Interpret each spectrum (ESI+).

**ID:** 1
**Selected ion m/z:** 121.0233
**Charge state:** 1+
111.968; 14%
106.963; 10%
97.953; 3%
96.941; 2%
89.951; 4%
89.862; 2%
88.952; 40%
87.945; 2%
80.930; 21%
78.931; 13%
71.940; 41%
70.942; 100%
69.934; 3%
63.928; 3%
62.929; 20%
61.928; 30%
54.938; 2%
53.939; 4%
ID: Reads as inorganic or metal-containing ion. RT 6.1 min.

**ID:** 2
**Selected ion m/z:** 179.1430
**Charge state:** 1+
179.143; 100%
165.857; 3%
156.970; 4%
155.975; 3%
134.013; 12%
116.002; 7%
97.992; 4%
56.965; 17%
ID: Best ion formula, uncertain: C12H19O+. This scan alone may not settle the call. RT 1.9 min.

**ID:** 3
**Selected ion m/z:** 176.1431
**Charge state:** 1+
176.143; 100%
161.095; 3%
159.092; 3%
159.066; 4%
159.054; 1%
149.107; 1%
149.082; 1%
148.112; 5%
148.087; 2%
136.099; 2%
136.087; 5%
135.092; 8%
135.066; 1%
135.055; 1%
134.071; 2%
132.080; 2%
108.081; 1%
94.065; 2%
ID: Best ion formula, uncertain: C12H18N+. RT 5.8 min.

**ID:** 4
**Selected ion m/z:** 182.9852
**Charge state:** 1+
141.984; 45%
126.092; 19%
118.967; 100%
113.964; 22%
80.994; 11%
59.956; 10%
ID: Reads as inorganic or metal-containing ion. RT 2.1 min.

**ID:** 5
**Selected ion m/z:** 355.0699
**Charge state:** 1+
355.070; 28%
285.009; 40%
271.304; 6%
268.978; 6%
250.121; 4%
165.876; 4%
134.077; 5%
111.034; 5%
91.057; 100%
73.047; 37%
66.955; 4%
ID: Reads as siloxane background ion. RT 2.8 min.

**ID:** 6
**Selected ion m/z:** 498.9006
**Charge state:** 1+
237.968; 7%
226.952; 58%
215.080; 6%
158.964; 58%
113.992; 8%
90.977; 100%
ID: Probably not a sample metabolite as such: salt cluster ion, C7H3O10F6Na6+. RT 5.9 min.

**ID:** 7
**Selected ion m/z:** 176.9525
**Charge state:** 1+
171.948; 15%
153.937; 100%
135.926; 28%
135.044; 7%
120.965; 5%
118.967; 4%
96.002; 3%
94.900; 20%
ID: Reads as inorganic or metal-containing ion. RT 6.0 min.

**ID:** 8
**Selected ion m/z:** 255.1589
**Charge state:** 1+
255.158; 6% = C14H23O4+ precursor
195.138; 100% = C12H19O2+ (C2H4O2 lost)
167.143; 11% = C11H19O+ (C3H4O3 lost)
151.148; 11% = C11H19+
149.133; 14% = C11H17+
139.075; 10% = C8H11O2+
137.096; 12% = C9H13O+
126.989; 2%
109.101; 20% = C8H13+
95.086; 5% = C7H11+
57.070; 6% = C4H9+
55.905; 2%
ID: Ion C14H23O4+, likely [M+H]+ of C14H22O4; structure open. RT 2.3 min.

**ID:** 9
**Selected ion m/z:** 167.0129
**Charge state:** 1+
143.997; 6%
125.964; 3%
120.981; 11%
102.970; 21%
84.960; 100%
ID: Reads as inorganic or metal-containing ion. RT 2.0 min.

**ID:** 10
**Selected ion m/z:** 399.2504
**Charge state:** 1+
399.249; 5% = C18H40O7P+ precursor
299.162; 32% = C12H28O6P+
284.818; 4%
199.073; 100% = C6H16O5P+
143.011; 14% = C2H8O5P+
125.000; 5% = C2H6O4P+
101.096; 47% = C6H13O+
98.984; 20% = H4O4P+
83.086; 43% = C6H11+
78.944; 3%
59.050; 8% = C3H7O+
57.070; 94% = C4H9+
55.055; 44% = C4H7+
ID: [M+H]+ of C18H39O7P; best candidate, uncertain: Tri(butoxyethyl)phosphate, CCCCOCCOP(=O)(OCCOCCCC)OCCOCCCC. Class: Organic phosphoric acids and derivatives. RT 2.6 min.
Possible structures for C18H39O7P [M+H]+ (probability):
  Tri(butoxyethyl)phosphate, CCCCOCCOP(=O)(OCCOCCCC)OCCOCCCC 0.51
  none of these 0.49

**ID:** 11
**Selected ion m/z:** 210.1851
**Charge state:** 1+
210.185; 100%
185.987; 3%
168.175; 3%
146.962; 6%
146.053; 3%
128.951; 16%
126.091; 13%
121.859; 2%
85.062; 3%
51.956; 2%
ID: Best ion formula, uncertain: C13H24NO+. RT 2.3 min.

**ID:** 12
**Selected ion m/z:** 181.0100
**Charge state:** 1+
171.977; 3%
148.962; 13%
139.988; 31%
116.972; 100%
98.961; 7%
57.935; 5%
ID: Reads as inorganic or metal-containing ion. RT 5.6 min.

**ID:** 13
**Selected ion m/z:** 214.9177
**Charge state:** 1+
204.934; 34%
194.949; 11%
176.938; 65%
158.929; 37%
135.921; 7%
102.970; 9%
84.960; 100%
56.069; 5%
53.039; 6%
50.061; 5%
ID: Reads as inorganic or metal-containing ion. RT 0.1 min.

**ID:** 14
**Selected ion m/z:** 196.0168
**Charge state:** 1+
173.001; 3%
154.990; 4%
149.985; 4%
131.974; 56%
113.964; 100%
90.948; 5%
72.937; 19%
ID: Reads as inorganic or metal-containing ion. RT 2.2 min.

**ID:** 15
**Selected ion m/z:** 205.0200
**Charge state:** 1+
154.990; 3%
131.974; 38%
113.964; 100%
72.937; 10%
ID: Reads as inorganic or metal-containing ion. RT 2.2 min.

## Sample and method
Instrument: Q Exactive
Method: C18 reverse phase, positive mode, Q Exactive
Run type: blank
Dataset: ONR Primary - Stool
Tags: GNPS, stool, sleep, metabolomics
MassIVE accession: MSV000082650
